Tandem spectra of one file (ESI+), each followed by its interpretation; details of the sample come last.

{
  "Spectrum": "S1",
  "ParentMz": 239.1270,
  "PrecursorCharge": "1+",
  "msms": [[105.0336, 100.0, "C7H5O+"], [163.0755, 82.0, "C10H11O2+ (C3H8O2 lost)"], [59.0496, 45.6, "C3H7O+"], [239.1246, 25.8], [221.0803, 17.8], [89.0598, 14.6, "C4H9O2+"], [179.0698, 14.2, "C10H11O3+ (C3H8O lost)"], [193.0860, 13.8, "C11H13O3+ (C2H6O lost)"], [221.1316, 13.5], [164.0788, 13.3], [151.0751, 10.7, "C9H11O2+ (C4H8O2 lost)"], [81.0700, 10.2, "C6H9+"], [109.0649, 9.9, "C7H9O+"], [87.0442, 9.6, "C4H7O2+"]]
}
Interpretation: Tentative composition C13H19O4+. Elutes at 1.3 min.

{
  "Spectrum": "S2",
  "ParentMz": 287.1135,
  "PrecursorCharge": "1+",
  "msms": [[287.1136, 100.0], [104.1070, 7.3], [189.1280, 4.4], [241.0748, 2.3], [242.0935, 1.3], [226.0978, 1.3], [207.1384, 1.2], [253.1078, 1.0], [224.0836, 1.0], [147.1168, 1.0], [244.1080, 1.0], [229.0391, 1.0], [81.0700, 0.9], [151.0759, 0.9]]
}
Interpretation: Tentative composition C14H15N4O3+. The call may need more than this one scan. Elutes at 1.2 min.

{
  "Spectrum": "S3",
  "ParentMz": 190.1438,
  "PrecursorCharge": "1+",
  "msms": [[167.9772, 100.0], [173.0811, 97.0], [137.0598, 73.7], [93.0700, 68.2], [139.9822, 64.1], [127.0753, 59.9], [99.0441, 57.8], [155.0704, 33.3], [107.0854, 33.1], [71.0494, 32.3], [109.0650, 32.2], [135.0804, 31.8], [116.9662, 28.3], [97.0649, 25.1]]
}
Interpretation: Tentative composition C9H20NO3+. Some main peaks are unassigned, so the spectrum may be mixed. Elutes at 1.1 min.

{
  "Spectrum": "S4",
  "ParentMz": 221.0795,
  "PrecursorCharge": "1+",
  "msms": [[221.0782, 100.0, "C10H14NaO4+ precursor"], [143.0704, 46.6, "C7H11O3+ (C3H3NaO lost)"], [97.0649, 22.6, "C6H9O+"], [125.0596, 22.1, "C7H9O2+ (C3H5NaO2 lost)"], [146.0809, 18.1], [160.0971, 15.9], [179.0700, 12.9, "C10H11O3+ (H3NaO lost)"], [124.0757, 12.8], [83.0494, 12.7, "C5H7O+"], [90.9764, 9.3], [175.0751, 9.1], [137.0593, 8.9, "C8H9O2+ (C2H5NaO2 lost)"], [86.0600, 8.1], [161.0595, 7.2, "C10H9O2+ (H5NaO2 lost)"]]
}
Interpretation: Tentative composition C10H14NaO4+. Elutes at 1.2 min.
Chance of each structure for C10H14O4 [M+Na]+: 0.10 3,4-diacetylhexane-2,5-dione, CC(=O)C(C(C)=O)C(C(C)=O)C(C)=O; 0.90 none of these

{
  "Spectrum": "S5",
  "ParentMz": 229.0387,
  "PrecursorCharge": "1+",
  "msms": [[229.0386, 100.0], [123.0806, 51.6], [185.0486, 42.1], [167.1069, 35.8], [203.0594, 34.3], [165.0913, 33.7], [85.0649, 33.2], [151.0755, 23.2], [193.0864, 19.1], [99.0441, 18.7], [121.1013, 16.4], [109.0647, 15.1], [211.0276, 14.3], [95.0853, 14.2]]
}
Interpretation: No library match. Formula: undetermined. Precursor loses H2O to 211.0276, CO2 to 185.0486. Elutes at 1.2 min.

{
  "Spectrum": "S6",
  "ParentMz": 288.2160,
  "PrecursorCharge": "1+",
  "msms": [[171.1132, 100.0], [189.1273, 93.9, "C13H17O+ (C2H13NO3 lost)"], [147.1167, 43.7, "C11H15+"], [288.2167, 32.3, "C15H30NO4+ precursor"], [104.1069, 26.9, "C5H14NO+"], [207.1384, 22.8, "C13H19O2+ (C2H11NO2 lost)"], [190.1306, 20.9], [244.1089, 11.6], [149.0961, 11.5, "C10H13O+"], [203.0588, 10.7], [139.1116, 10.5, "C9H15O+"], [135.0442, 9.9, "C8H7O2+"], [151.0753, 9.9, "C9H11O2+"], [123.0437, 9.0, "C7H7O2+"]]
}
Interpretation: Tentative composition C15H30NO4+. A better scan would help confirm this. Elutes at 1.2 min.

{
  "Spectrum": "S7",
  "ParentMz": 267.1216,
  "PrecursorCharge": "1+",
  "msms": [[267.1192, 100.0, "C12H20NaO5+ precursor"], [209.0785, 11.0, "C9H14NaO4+ (C3H6O lost)"], [257.0331, 9.5], [227.0232, 3.0], [207.1002, 2.4, "C10H16NaO3+ (C2H4O2 lost)"], [99.0442, 2.0, "C5H7O2+"], [239.0224, 2.0], [245.0382, 1.9], [109.0649, 1.2, "C7H9O+"], [209.1174, 1.1, "C12H17O3+ (H3NaO2 lost)"], [210.0819, 1.1], [211.9984, 1.0], [249.1199, 0.9], [123.0805, 0.9]]
}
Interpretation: C12H20NaO5+; most likely C12H20O5 as [M+Na]+. No structure assigned. A better scan would help confirm this. Elutes at 1.3 min.

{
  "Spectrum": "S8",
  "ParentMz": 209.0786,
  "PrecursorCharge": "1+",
  "msms": [[209.0788, 100.0, "C9H14NaO4+ precursor"], [109.0649, 16.5, "C7H9O+"], [151.0757, 12.9, "C9H11O2+ (H3NaO2 lost)"], [123.0804, 12.3], [127.0756, 10.1, "C7H11O2+ (C2H3NaO2 lost)"], [145.0863, 9.8, "C7H13O3+ (C2HNaO lost)"], [99.0440, 9.3, "C5H7O2+"], [151.1120, 9.2], [81.0700, 8.0, "C6H9+"], [155.1066, 7.2], [149.0963, 7.1], [93.0700, 6.2, "C7H9+"], [107.0857, 6.1, "C8H11+"], [149.0598, 6.0, "C9H9O2+ (H5NaO2 lost)"]]
}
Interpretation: C9H14NaO4+; most likely C9H14O4 as [M+Na]+. No structure assigned. Another ion of the same compound would help confirm this. Elutes at 1.2 min.

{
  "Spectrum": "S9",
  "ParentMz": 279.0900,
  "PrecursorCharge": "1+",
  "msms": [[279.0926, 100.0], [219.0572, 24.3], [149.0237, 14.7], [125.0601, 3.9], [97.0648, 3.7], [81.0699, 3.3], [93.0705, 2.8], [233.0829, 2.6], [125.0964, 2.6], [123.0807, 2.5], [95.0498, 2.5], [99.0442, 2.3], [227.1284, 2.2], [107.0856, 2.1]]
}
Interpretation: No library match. Ranked ion formulas (unconfirmed): C14H16ClN2O2+, score 0.64. The first would be C14H15ClN2O2 as [M+H]+. Under C14H16ClN2O2+: fragments: 233.0829 C13H14ClN2+, 219.0572 C13H12ClO+, 125.0601 C7H9O2+, 107.0856 C8H11+, 99.0442 C5H7O2+, 97.0648 C6H9O+, 95.0498 C6H7O+, 93.0705 C7H9+, 81.0699 C6H9+. Elutes at 1.1 min.

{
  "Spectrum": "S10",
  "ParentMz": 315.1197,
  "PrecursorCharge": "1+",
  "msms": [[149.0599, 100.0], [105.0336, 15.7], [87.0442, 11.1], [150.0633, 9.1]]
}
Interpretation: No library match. Ranked ion formulas (unconfirmed): C13H19N2O7+, score 0.25. Small ions: 87.0442 C4H7O2+. Elutes at 1.2 min.

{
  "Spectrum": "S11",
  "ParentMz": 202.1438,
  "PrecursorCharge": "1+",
  "msms": [[168.0362, 100.0], [125.0599, 51.7, "C7H9O2+ (C3H11NO lost)"], [97.0649, 46.6, "C6H9O+"], [123.0806, 46.5], [159.0311, 43.7], [137.0178, 41.5], [151.0348, 36.1], [95.0855, 34.4, "C7H11+"], [81.0701, 29.7, "C6H9+"], [137.0598, 28.2], [137.0962, 23.9, "C9H13O+ (CH7NO2 lost)"], [95.0495, 23.2, "C6H7O+"], [111.0805, 21.9, "C7H11O+ (C3H9NO2 lost)"], [93.0701, 20.7, "C7H9+"]]
}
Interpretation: C10H20NO3+; most likely C10H16O3 as [M+NH4]+. No structure assigned. Elutes at 1.2 min.

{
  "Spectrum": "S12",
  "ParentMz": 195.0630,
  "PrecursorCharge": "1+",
  "msms": [[195.0630, 100.0, "C8H12NaO4+ precursor"], [135.0442, 58.3, "C8H7O2+ (H5NaO2 lost)"], [58.0656, 18.0], [178.0499, 13.4], [150.0551, 11.4], [135.0804, 11.2], [149.0965, 10.4], [89.0598, 9.8, "C4H9O2+"], [107.0492, 9.6, "C7H7O+ (CH5NaO3 lost)"], [107.0856, 7.8], [136.0475, 6.7], [177.0908, 6.3], [150.0907, 6.2], [93.0702, 5.4, "C7H9+"]]
}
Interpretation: Tentative composition C8H12NaO4+. A better scan would help confirm this. Elutes at 1.2 min.

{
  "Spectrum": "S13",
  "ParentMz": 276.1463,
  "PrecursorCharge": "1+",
  "msms": [[230.1390, 100.0, "C12H16N5+ (CH2O2 lost)"], [84.0809, 85.6, "C5H10N+"], [130.0864, 73.4, "C6H12NO2+"], [102.0914, 26.1, "C5H12NO+"], [231.1423, 14.8], [276.1443, 13.5, "C13H18N5O2+ precursor"], [73.0287, 9.7, "C3H5O2+"], [101.0599, 8.7, "C5H9O2+"], [223.0975, 6.8, "C13H11N4+ (2 H2O + NH3 lost)"], [99.0805, 6.6, "C6H11O+"], [85.0843, 5.2], [241.1070, 5.0, "C13H13N4O+ (H2O + NH3 lost)"], [111.0803, 4.7, "C7H11O+"], [176.1183, 4.7, "C10H14N3+"]]
}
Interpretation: Tentative composition C13H18N5O2+. Elutes at 1.4 min.

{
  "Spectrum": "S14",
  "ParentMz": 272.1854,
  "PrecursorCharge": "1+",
  "msms": [[213.1124, 100.0, "C11H17O4+ (C3H9N lost)"], [272.1856, 80.2, "C14H26NO4+ precursor"], [127.0753, 29.5, "C7H11O2+"], [151.0752, 24.7], [253.1547, 24.0], [123.0804, 22.1], [99.0442, 22.0, "C5H7O2+"], [235.1451, 21.7], [155.1181, 18.9], [195.1020, 17.8, "C11H15O3+ (C3H11NO lost)"], [167.0705, 14.7], [214.1156, 13.6], [95.0856, 11.9, "C7H11+"], [130.0500, 10.0, "C5H8NO3+"]]
}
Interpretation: C14H26NO4+; most likely C14H26NO4 as [M]+. No structure assigned. Elutes at 1.3 min.

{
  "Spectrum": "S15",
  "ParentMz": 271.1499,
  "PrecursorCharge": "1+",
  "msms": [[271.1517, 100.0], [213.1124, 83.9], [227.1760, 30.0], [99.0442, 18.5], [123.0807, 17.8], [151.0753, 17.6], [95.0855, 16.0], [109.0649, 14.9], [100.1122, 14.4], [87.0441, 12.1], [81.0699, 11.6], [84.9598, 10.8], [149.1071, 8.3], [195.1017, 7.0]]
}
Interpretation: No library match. Formula: undetermined. Small ions: 95.0855 C7H11+, 87.0441 C4H7O2+, 81.0699 C6H9+. Elutes at 1.3 min.

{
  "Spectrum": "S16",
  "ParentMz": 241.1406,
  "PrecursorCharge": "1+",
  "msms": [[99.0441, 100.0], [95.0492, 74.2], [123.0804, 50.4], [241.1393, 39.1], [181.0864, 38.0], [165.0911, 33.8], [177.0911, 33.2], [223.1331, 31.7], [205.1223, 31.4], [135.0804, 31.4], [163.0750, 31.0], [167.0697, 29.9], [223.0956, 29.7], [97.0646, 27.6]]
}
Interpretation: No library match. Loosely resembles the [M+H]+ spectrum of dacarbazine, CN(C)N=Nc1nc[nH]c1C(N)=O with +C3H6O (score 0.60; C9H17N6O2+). Formula: undetermined. Elutes at 1.1 min.

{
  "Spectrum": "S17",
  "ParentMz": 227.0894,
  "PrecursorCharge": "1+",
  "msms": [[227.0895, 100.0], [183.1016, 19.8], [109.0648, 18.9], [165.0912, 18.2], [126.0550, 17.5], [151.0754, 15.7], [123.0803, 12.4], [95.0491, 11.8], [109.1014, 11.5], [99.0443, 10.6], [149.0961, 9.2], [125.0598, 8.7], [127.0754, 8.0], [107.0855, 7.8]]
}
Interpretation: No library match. Formula: undetermined. Small ions: 107.0855 C8H11+. Elutes at 1.4 min.

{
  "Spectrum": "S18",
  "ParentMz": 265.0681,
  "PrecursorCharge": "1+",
  "msms": [[265.0683, 100.0, "C11H14NaO6+ precursor"], [137.0595, 5.5, "C8H9O2+"], [122.0710, 3.8], [121.1013, 2.0], [85.0649, 1.9, "C5H9O+"], [155.0701, 1.7, "C8H11O3+"], [109.0644, 1.6, "C7H9O+"], [81.0701, 1.5, "C6H9+"], [93.0699, 1.4, "C7H9+"], [99.0438, 1.4, "C5H7O2+"], [173.0810, 1.3, "C8H13O4+ (C3HNaO2 lost)"], [71.0495, 1.3, "C4H7O+"], [117.0385, 1.2], [95.0852, 1.2, "C7H11+"]]
}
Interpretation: C11H14NaO6+; most likely C11H14O6 as [M+Na]+. No structure assigned. A better scan would help confirm this. Elutes at 1.1 min.

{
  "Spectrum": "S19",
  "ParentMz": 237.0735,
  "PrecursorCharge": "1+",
  "msms": [[105.0335, 100.0, "C7H5O+"], [163.0756, 86.9, "C10H11O2+ (H3NaO3 lost)"], [59.0496, 56.8, "C3H7O+"], [221.1320, 23.2], [221.0813, 21.3], [89.0598, 17.1, "C4H9O2+"], [179.0705, 14.7, "C10H11O3+ (H3NaO2 lost)"], [193.0860, 13.5], [87.0440, 13.4, "C4H7O2+"], [109.0651, 12.9, "C7H9O+"], [151.0759, 12.9, "C9H11O2+ (CH3NaO3 lost)"], [95.0492, 12.3, "C6H7O+"], [164.0790, 12.1], [81.0700, 10.0, "C6H9+"]]
}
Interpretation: Tentative composition C10H14NaO5+. Elutes at 1.3 min.

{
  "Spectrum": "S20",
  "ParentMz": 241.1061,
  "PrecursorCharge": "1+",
  "msms": [[241.1055, 100.0, "C12H17O5+ precursor"], [181.0859, 99.9, "C10H13O3+ (C2H4O2 lost)"], [99.0442, 72.1, "C5H7O2+"], [181.0497, 43.7, "C9H9O4+ (C3H8O lost)"], [135.0806, 43.2, "C9H11O+"], [95.0492, 39.9, "C6H7O+"], [163.0758, 39.8, "C10H11O2+ (C2H6O3 lost)"], [89.0599, 36.1, "C4H9O2+"], [73.0286, 34.0, "C3H5O2+"], [109.0648, 27.3, "C7H9O+"], [223.1334, 26.2], [123.0801, 25.5], [205.0856, 24.5, "C12H13O3+ (2 H2O lost)"], [97.0648, 24.4, "C6H9O+"]]
}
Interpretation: Tentative composition C12H17O5+. A better scan would help confirm this. Elutes at 1.2 min.

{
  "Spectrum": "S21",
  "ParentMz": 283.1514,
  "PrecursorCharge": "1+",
  "msms": [[283.1519, 100.0, "C13H24NaO5+ precursor"], [225.0751, 5.8, "C9H14NaO5+ (C4H10 lost)"], [223.0946, 5.2, "C10H16NaO4+ (C3H8O lost)"], [265.1440, 4.4], [99.0442, 3.7, "C5H7O2+"], [89.0600, 3.4, "C4H9O2+"], [95.0494, 3.0, "C6H7O+"], [265.1064, 1.8], [97.0648, 1.6, "C6H9O+"], [215.0602, 1.6], [101.0597, 1.5, "C5H9O2+"], [109.0653, 1.4, "C7H9O+"], [133.0860, 1.3, "C6H13O3+"], [183.1005, 1.3]]
}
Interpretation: C13H24NaO5+; most likely C13H24O5 as [M+Na]+. No structure assigned. Elutes at 1.2 min.

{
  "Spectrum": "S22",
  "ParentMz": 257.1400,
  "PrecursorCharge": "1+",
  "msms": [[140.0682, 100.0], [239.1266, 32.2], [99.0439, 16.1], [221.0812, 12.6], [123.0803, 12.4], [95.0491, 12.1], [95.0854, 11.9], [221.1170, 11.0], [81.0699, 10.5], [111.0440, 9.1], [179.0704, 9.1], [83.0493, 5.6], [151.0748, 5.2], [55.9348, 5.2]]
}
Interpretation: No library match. Formula: undetermined. Small ions: 95.0854 C7H11+, 81.0699 C6H9+. Elutes at 1.3 min.

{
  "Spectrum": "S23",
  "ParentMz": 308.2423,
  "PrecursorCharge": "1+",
  "msms": [[209.1537, 100.0, "C13H21O2+ (C2H13NO3 lost)"], [227.1648, 75.5, "C13H23O3+ (C2H11NO2 lost)"], [123.0806, 31.8], [109.1013, 28.6, "C8H13+"], [127.1115, 27.5, "C8H15O+"], [59.0496, 24.5, "C3H7O+"], [151.1118, 24.5, "C10H15O+"], [191.1429, 22.9, "C13H19O+"], [99.0440, 19.9, "C5H7O2+"], [210.1565, 18.6], [71.0494, 17.4, "C4H7O+"], [85.0646, 14.8, "C5H9O+"], [111.0554, 10.7], [127.0751, 10.6, "C7H11O2+"]]
}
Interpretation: C15H34NO5+; most likely C15H30O5 as [M+NH4]+. No structure assigned. Elutes at 1.1 min.

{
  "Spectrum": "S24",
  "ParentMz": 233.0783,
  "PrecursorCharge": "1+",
  "msms": [[233.0786, 100.0, "C11H14NaO4+ precursor"], [181.0862, 36.3, "C10H13O3+ (CHNaO lost)"], [169.0860, 30.1, "C9H13O3+ (C2HNaO lost)"], [197.0810, 27.7, "C10H13O4+ (CHNa lost)"], [87.0442, 27.6, "C4H7O2+"], [99.0441, 26.9, "C5H7O2+"], [199.0966, 24.3], [109.0650, 22.0, "C7H9O+"], [95.0489, 18.5, "C6H7O+"], [151.0758, 18.3, "C9H11O2+ (C2H3NaO2 lost)"], [139.0751, 17.0, "C8H11O2+ (C3H3NaO2 lost)"], [137.0597, 13.8, "C8H9O2+ (C3H5NaO2 lost)"], [179.1070, 13.6], [127.0753, 13.6, "C7H11O2+"]]
}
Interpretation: Tentative composition C11H14NaO4+. A better scan would help confirm this. Elutes at 1.3 min.

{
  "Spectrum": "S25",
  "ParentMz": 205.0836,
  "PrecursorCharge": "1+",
  "msms": [[205.0837, 100.0, "C10H14NaO3+ precursor"], [147.0417, 96.0, "C7H8NaO2+ (C3H6O lost)"], [93.0700, 16.0, "C7H9+"], [127.0755, 13.5, "C7H11O2+ (C3H3NaO lost)"], [169.0860, 9.6, "C9H13O3+ (CHNa lost)"], [99.0805, 9.1, "C6H11O+"], [141.0913, 7.5, "C8H13O2+ (C2HNaO lost)"], [135.0803, 7.4, "C9H11O+ (CH3NaO2 lost)"], [148.0452, 7.2], [111.0806, 6.8, "C7H11O+ (C3H3NaO2 lost)"], [187.0967, 6.5], [123.0806, 6.4], [171.1015, 6.1], [107.0854, 6.1, "C8H11+ (C2H3NaO3 lost)"]]
}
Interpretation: Tentative composition C10H14NaO3+. Elutes at 1.2 min.
Chance of each structure for C10H14O3 [M+Na]+: 0.05 2,2,6-trimethyl-7,7a-dihydro-3aH-1,3-benzodioxol-4-one, CC1=CC(=O)C2OC(C)(C)OC2C1; 0.04 2,2-dimethyl-4,4a,8,8a-tetrahydro-1,3-benzodioxin-5-one, CC1(C)OCC2C(=O)C=CCC2O1; 0.03 2,2,3a-trimethyl-4,7a-dihydro-1,3-benzodioxol-5-one, CC1(C)OC2C=CC(=O)CC2(C)O1; 0.88 none of these

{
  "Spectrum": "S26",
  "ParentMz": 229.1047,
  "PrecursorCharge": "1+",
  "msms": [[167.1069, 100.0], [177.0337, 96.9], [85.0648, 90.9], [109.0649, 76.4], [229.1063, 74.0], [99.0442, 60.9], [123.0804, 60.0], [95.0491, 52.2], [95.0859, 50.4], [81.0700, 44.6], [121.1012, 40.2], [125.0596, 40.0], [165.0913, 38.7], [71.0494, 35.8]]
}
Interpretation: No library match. Formula: undetermined. Elutes at 1.1 min.

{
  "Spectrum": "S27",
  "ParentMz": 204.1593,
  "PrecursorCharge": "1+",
  "msms": [[123.0805, 100.0], [151.0755, 59.0], [169.0860, 35.9], [187.0966, 25.6], [95.0856, 21.3, "C7H11+"], [141.0910, 17.1, "C8H13O2+ (C2H9NO lost)"], [81.0701, 13.0, "C6H9+"], [105.0699, 9.3, "C8H9+ (C2H13NO3 lost)"], [97.0648, 7.0, "C6H9O+"], [79.0544, 5.9, "C6H7+"], [125.0598, 3.1], [133.0648, 3.1]]
}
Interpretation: C10H22NO3+; most likely C10H18O3 as [M+NH4]+. No structure assigned. Elutes at 1.3 min.

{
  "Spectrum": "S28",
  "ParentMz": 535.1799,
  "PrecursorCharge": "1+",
  "msms": [[535.1794, 100.0, "C25H26F3N4O6+ precursor"], [175.0365, 36.0], [373.1288, 9.4, "C19H16F3N4O+"], [379.1946, 6.6], [198.2225, 6.5], [242.8197, 5.7], [60.0394, 4.3]]
}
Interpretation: [M+H]+ of C25H25F3N4O6; best candidate, uncertain: O=[N+]([O-])c1cn2c(n1)OC(COc1ccc(N3CCC(OCc4ccc(OC(F)(F)F)cc4)CC3)cc1)C2. A better scan would help confirm this. Elutes at 1.1 min.
Chance of each structure for C25H25F3N4O6 [M+H]+: 0.58 O=[N+]([O-])c1cn2c(n1)OC(COc1ccc(N3CCC(OCc4ccc(OC(F)(F)F)cc4)CC3)cc1)C2; 0.42 none of these

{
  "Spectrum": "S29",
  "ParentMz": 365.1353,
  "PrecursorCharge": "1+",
  "msms": [[365.1361, 100.0, "C20H22NaO5+ precursor"], [181.0840, 13.5, "C8H14NaO3+"], [167.0695, 9.7, "C9H11O3+"], [267.0508, 7.6], [112.8766, 6.4]]
}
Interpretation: Tentative composition C20H22NaO5+. Elutes at 1.1 min.

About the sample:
Species: Homo sapiens
MS platform: Q Exactive
Time: day 7
Material: oral cavity swab
Extract: ethanol-water (9:1)
Method: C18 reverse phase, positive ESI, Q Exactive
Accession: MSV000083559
